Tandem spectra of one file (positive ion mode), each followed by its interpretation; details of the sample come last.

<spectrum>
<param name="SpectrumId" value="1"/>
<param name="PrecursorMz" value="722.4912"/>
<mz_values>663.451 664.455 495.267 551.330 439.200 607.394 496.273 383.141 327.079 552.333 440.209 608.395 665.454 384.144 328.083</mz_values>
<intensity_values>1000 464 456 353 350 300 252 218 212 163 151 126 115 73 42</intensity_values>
<ion>"C42H64O4P+ (C2H5NO lost)" "" "C30H40O4P+" "C34H48O4P+ (C10H21NO lost)" "C26H32O4P+" "" "" "" "" "" "" "" "" "" ""</ion>
</spectrum>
Ion formula probably C44H69NO5P+. Eluted at 9.2 min.

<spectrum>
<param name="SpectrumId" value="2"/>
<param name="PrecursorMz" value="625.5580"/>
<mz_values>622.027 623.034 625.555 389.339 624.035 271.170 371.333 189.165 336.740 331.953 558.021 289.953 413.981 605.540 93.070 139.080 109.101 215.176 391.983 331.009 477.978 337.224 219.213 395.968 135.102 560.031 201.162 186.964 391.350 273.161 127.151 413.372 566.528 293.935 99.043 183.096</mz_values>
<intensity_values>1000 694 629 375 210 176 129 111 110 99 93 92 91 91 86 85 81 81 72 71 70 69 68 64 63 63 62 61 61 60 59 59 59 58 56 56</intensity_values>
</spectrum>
Small ions: 135.102 C6H15O3+, 109.101 C8H13+, 93.070 C7H9+. Eluted at 9.3 min.

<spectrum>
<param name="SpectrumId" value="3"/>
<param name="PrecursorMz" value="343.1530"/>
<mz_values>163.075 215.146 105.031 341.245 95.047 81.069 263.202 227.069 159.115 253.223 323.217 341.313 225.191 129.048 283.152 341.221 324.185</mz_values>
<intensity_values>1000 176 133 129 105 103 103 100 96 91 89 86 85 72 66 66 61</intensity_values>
<ion>"C10H11O2+ (C10H12O3 lost)" "" "" "" "" "C6H9+" "" "C14H11O3+ (C6H12O2 lost)" "" "" "" "" "" "" "" "" ""</ion>
</spectrum>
[M+H]+ of C20H22O5; best candidate, uncertain: Di(propylene glycol) dibenzoate, CC(COCC(C)OC(=O)c1ccccc1)OC(=O)c1ccccc1. This scan alone may not settle the call. Eluted at 9.3 min.
Candidates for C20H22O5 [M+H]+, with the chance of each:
  Di(propylene glycol) dibenzoate, CC(COCC(C)OC(=O)c1ccccc1)OC(=O)c1ccccc1 0.65
  none of these 0.35

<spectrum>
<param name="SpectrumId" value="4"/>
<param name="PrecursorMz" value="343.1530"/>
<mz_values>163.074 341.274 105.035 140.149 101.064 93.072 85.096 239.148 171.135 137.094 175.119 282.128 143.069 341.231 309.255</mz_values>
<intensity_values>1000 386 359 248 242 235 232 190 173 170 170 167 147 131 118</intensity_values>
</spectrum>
[M+H]+ of C20H22O5; best candidate, uncertain: Di(propylene glycol) dibenzoate, CC(COCC(C)OC(=O)c1ccccc1)OC(=O)c1ccccc1. Much of the strong signal is not assigned to this ion. Eluted at 9.3 min.

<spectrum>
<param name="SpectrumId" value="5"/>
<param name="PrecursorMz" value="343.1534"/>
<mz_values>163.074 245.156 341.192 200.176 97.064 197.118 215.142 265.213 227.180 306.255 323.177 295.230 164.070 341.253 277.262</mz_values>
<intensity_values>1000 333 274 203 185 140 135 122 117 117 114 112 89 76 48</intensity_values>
<ion>"C10H11O2+ (C10H12O3 lost)" "" "" "" "C6H9O+" "C11H17O3+ (C9H6O2 lost)" "C15H19O+ (C5H4O4 lost)" "" "C17H23+ (C3O5 lost)" "" "" "" "" "" ""</ion>
</spectrum>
Ion formula probably C20H23O5+. Eluted at 9.4 min.
Candidates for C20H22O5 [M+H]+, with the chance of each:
  Di(propylene glycol) dibenzoate, CC(COCC(C)OC(=O)c1ccccc1)OC(=O)c1ccccc1 0.18
  none of these 0.82

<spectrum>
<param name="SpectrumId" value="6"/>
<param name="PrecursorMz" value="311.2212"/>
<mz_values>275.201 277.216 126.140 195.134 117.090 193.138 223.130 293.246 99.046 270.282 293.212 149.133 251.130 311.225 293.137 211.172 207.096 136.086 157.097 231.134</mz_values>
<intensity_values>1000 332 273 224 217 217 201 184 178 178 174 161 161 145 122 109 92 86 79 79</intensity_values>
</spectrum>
Ion formula probably C18H31O4+. Eluted at 9.4 min.

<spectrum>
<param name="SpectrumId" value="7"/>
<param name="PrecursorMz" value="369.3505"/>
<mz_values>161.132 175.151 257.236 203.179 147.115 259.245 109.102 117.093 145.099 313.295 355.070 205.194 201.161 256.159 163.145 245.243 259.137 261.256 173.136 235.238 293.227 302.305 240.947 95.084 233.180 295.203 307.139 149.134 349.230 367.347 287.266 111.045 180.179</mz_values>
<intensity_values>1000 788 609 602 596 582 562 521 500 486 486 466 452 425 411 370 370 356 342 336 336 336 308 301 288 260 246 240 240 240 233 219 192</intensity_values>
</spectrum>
Small ions: 111.045 C6H7O2+, 109.102 C8H13+. Eluted at 9.6 min.

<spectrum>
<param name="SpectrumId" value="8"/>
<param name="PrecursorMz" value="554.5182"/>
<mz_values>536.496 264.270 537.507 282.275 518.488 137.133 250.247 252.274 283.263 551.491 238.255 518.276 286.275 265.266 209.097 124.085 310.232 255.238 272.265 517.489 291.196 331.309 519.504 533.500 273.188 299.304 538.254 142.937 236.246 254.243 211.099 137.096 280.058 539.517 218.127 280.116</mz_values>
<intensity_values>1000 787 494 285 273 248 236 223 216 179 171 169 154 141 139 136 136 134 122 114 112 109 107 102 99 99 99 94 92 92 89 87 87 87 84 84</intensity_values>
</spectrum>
The ion is C34H68NO4+. This scan alone may not settle the call. Eluted at 9.6 min.

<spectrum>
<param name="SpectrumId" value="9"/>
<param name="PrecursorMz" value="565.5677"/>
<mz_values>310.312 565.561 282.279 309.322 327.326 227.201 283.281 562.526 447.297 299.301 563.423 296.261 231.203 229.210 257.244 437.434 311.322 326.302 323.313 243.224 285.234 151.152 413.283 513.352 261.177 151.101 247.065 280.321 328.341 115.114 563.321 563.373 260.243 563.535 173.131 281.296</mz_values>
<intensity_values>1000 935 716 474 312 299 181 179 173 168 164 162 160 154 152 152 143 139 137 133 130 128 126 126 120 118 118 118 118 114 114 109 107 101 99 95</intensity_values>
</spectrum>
The ion is C36H73N2O2+. This scan alone may not settle the call. Eluted at 9.6 min.

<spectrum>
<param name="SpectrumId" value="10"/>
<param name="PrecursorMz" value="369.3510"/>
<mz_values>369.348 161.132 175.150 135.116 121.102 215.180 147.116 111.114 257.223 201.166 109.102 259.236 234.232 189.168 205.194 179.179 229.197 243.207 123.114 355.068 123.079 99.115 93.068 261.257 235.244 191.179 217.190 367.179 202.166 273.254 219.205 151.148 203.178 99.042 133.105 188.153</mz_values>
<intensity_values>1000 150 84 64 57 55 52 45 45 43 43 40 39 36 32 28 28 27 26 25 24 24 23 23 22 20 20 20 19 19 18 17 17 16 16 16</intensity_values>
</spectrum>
The ion is C27H45+. Eluted at 9.6 min.

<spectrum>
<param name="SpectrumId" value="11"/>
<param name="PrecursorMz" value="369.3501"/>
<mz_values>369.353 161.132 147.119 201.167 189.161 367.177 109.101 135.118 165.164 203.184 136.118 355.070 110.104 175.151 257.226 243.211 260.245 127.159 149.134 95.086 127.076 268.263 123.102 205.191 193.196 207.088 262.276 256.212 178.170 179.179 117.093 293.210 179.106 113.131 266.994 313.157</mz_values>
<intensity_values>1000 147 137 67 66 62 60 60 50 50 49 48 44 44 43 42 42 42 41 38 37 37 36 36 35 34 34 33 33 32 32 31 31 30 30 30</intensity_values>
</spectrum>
Tentatively Cholesterol, CC(C)CCCC(C)C1CCC2C3CC=C4CC(O)CCC4(C)C3CCC12C or a related isomer (C27H46O, [M+H-H2O]+). Eluted at 9.6 min.

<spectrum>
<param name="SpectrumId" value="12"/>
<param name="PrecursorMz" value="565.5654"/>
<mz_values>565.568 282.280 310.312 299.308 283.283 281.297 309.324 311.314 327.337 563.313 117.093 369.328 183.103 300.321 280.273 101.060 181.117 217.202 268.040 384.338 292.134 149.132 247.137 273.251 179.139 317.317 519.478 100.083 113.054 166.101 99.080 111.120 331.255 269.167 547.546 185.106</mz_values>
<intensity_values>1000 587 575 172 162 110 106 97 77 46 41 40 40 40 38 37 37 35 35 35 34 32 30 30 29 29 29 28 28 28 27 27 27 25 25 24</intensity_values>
<ion>"C36H73N2O2+ (precursor)" "C18H36NO+" "C20H40NO+" "C18H39N2O+" "" "C18H37N2+" "C20H41N2+" "" "C20H43N2O+" "" "" "" "" "" "" "C5H9O2+" "" "" "" "" "" "C11H17+" "" "" "" "C18H41N2O2+" "" "" "" "" "C6H11O+" "" "" "" "" ""</ion>
</spectrum>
Ion formula probably C36H73N2O2+. Eluted at 9.7 min.
Candidates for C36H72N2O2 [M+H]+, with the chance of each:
  N-[2-(hexadecanoylamino)ethyl]octadecanamide, CCCCCCCCCCCCCCCCCC(=O)NCCNC(=O)CCCCCCCCCCCCCCC 0.29
  N-[4-(hexadecanoylamino)butyl]hexadecanamide, CCCCCCCCCCCCCCCC(=O)NCCCCNC(=O)CCCCCCCCCCCCCCC 0.07
  none of these 0.64

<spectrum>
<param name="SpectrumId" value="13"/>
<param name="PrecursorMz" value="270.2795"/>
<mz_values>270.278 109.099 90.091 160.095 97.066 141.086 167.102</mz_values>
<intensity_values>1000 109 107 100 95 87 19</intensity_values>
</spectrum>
Ion formula probably C17H36NO+. This scan alone may not settle the call. Eluted at 9.7 min.

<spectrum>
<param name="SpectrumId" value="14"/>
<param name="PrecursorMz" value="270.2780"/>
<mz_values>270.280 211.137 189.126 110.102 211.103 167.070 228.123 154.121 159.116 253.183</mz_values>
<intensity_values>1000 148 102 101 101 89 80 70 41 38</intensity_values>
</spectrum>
Ion formula probably C17H36NO+. This scan alone may not settle the call. Eluted at 9.7 min.

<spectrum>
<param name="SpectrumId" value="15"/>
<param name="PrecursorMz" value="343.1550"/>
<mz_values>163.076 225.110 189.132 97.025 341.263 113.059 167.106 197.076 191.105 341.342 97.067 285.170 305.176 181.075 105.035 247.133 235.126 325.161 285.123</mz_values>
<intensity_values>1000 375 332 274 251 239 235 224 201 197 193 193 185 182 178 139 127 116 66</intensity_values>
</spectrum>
The ion is C20H23O5+. This scan alone may not settle the call. Much of the strong signal is not assigned to this ion. Eluted at 9.7 min.

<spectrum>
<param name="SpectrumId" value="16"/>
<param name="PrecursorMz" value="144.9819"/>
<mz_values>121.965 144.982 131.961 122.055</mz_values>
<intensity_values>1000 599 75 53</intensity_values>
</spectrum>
Ion formula probably C2H7ClO3P+. This scan alone may not settle the call. Much of the strong signal is not assigned to this ion. Eluted at 9.8 min.

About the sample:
Organism or sample type: Homo sapiens
MS platform: maXis
Preparation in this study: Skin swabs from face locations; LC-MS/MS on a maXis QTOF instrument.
Treatment: Colgate facial cleanser
Material: facial skin swab
Time: day 1, 8 hours after first use
Data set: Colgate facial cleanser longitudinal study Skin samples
